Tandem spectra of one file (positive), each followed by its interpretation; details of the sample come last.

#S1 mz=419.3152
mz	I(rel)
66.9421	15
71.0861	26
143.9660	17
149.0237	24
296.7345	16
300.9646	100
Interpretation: The ion is C26H43O4+. This scan alone may not settle the call. Some main peaks are unassigned, so the spectrum may be mixed. It comes off at 3.3 min. CE 40.

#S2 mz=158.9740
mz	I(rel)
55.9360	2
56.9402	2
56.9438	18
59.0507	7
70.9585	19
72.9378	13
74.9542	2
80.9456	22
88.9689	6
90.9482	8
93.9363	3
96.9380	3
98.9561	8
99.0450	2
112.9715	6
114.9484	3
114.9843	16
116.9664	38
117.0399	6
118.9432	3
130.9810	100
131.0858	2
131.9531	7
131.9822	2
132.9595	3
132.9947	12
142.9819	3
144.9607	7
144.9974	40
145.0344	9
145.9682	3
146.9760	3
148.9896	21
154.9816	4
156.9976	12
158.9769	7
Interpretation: Likely inorganic or metal-containing ion. The spectrum may be mixed. It comes off at 3.3 min. CE 40.

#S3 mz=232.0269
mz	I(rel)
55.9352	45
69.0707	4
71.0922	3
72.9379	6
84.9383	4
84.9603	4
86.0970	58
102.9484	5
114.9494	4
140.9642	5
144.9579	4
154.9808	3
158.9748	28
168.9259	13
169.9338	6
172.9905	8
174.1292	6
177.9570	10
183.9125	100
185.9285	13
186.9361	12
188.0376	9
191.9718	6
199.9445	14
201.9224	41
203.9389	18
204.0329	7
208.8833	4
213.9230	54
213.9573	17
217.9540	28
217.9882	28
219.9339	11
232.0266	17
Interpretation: Likely inorganic or metal-containing ion. The spectrum may be mixed. It comes off at 3.3 min. CE 40.

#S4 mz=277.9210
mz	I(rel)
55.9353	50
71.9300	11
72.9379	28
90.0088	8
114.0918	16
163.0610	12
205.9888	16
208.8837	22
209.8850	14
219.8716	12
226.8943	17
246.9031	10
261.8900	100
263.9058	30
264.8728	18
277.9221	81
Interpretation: Likely inorganic or metal-containing ion. The spectrum may be mixed. It comes off at 3.3 min. CE 40.

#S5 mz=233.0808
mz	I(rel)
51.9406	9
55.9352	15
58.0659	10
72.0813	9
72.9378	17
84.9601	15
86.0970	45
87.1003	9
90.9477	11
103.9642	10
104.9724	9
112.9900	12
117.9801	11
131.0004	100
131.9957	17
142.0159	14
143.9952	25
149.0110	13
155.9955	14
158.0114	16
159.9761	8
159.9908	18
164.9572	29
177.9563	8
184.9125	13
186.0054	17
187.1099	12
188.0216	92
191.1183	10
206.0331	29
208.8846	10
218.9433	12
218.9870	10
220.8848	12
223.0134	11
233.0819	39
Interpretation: Fragments with one fitting formula: 86.0970 C5H12N+, 72.0813 C4H10N+, 58.0659 C3H8N+. Possible markers: 86.0970 (leucine or isoleucine immonium). The spectrum may be mixed. It comes off at 3.3 min. CE 40.

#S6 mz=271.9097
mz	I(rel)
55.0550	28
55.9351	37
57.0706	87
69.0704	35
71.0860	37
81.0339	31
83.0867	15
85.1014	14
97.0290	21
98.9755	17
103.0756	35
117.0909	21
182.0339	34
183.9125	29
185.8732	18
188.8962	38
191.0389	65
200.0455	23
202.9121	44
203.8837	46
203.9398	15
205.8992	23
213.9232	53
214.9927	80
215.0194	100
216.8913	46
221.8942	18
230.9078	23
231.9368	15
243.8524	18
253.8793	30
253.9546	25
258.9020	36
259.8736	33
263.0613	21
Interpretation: Likely inorganic or metal-containing ion. This scan alone may not settle the call. The spectrum may be mixed. It comes off at 3.3 min. CE 40.

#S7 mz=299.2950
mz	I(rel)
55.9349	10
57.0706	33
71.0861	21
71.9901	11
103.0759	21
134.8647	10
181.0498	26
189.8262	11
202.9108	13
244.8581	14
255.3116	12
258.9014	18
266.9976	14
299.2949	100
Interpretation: The ion is C19H39O2+. It comes off at 3.3 min. CE 40.

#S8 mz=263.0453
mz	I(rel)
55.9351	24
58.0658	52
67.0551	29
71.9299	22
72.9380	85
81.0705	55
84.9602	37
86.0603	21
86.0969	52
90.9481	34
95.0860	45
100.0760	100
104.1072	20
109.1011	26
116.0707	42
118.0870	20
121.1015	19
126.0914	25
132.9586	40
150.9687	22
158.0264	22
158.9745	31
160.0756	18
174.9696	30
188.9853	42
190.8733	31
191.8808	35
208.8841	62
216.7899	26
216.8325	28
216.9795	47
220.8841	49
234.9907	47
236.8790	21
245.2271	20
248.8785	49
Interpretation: Fragments with one fitting formula: 116.0707 C5H10NO2+, 100.0760 C5H10NO+, 86.0603 C4H8NO+, 67.0551 C5H7+, 58.0658 C3H8N+. The spectrum may be mixed. It comes off at 3.3 min. CE 40.

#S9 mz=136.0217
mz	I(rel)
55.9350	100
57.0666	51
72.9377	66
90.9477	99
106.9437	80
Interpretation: Likely inorganic or metal-containing ion. The spectrum may be mixed. It comes off at 3.3 min. CE 40.

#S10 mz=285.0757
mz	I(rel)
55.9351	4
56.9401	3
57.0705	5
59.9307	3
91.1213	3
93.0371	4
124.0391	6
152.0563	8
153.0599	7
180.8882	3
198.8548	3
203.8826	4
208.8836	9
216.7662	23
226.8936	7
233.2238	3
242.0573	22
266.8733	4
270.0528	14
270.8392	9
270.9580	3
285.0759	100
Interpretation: Likely formula C16H12O5 ([M+H]+, ion C16H13O5+). The spectrum may be mixed. It comes off at 3.3 min. CE 40.

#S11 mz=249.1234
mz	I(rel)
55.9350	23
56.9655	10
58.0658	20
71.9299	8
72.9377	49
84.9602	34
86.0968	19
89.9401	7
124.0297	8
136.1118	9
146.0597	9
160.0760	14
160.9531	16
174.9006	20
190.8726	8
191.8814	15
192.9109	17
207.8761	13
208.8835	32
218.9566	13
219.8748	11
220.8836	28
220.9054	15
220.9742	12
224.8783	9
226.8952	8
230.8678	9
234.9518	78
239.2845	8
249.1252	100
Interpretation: Likely inorganic or metal-containing ion. The spectrum may be mixed. It comes off at 3.3 min. CE 40.

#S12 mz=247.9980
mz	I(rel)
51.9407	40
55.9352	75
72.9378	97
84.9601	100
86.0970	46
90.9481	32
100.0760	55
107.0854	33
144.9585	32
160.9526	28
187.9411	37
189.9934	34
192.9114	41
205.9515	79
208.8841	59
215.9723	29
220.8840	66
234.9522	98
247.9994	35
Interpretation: Likely inorganic or metal-containing ion. The spectrum may be mixed. It comes off at 3.3 min. CE 40.

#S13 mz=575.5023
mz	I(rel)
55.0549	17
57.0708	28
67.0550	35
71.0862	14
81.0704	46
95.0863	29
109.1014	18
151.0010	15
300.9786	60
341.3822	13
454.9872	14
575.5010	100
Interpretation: Fragments with one fitting formula: 109.1014 C8H13+, 95.0863 C7H11+, 81.0704 C6H9+, 71.0862 C5H11+, 67.0550 C5H7+, 57.0708 C4H9+, 55.0549 C4H7+. It comes off at 3.3 min. CE 40.

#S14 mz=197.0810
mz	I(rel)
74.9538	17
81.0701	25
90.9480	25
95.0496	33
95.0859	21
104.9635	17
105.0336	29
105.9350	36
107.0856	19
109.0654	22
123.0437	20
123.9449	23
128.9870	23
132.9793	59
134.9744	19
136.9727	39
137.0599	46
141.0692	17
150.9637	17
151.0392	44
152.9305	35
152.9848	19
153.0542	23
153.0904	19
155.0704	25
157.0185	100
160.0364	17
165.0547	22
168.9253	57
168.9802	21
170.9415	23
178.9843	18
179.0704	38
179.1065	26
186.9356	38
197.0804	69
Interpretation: Losses from the precursor: H2O to 179.0704, C2H6O to 151.0392, C2H4O2 to 137.0599. Fragments with one fitting formula: 109.0654 C7H9O+, 107.0856 C8H11+, 95.0859 C7H11+, 95.0496 C6H7O+, 81.0701 C6H9+. The spectrum may be mixed. It comes off at 3.3 min. CE 40.

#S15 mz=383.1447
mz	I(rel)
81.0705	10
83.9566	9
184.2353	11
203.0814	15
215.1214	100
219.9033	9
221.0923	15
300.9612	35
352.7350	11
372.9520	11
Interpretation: Losses from the precursor: C6H10O5 to 221.0923, C6H12O6 to 203.0814. Fragments with one fitting formula: 81.0705 C6H9+. It comes off at 3.3 min. CE 40.

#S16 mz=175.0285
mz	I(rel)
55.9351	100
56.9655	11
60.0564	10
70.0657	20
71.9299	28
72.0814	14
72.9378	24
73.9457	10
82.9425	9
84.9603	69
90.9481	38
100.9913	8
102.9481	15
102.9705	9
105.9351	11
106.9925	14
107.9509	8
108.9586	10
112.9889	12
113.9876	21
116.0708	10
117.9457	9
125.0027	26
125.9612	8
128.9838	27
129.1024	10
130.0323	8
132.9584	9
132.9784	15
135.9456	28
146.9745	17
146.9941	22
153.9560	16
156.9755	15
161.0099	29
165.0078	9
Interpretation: Likely inorganic or metal-containing ion. The spectrum may be mixed. It comes off at 3.4 min. CE 40.

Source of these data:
Organism: Triticum aestivum
Instrument: Thermo Q Exactive HF-X Orbitrap
This injection: method: positive polarity, C18; strain: Zhengmai 7698; extract: 80% methanol; material: grain; chromatography: Reversed phase; Thermo Hypersil GOLD C18 (100 x 2.1mm, 1.9um); cultivar: ZM7698
Study: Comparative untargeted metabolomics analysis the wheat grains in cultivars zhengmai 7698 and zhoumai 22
